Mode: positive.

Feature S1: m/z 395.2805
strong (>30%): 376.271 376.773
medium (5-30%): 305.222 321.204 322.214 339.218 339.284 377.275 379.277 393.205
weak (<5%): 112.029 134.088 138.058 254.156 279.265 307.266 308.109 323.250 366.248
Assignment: Best ion formula, uncertain: C23H39O5+. This scan alone may not settle the call. Some main peaks are unassigned, so the spectrum may be mixed. RT 494 s.

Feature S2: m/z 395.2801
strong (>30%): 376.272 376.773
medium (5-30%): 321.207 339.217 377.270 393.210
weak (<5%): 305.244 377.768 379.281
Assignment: Best ion formula, uncertain: C23H39O5+. This scan alone may not settle the call. Some main peaks are unassigned, so the spectrum may be mixed. RT 494 s.

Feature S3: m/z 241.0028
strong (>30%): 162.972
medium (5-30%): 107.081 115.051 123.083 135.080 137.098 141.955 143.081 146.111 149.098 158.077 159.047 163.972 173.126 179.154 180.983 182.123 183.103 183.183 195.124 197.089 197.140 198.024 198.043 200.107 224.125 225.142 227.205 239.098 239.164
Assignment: Best ion formula, uncertain: C8H11Cl2O4+. Estimated probability 0.55. RT 234 s.
Peaks: m/z 162.972 C6H5Cl2O+ loss of C2H6O3; m/z 180.983 C6H7Cl2O2+ loss of C2H4O2

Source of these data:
Source: Cyanobacteria
Mass spectrometer: maXis
Preparation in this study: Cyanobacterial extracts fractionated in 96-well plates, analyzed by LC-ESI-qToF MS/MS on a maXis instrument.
Method: LC-ESI-qToF MS/MS, maXis
Study: Cyanobacteria
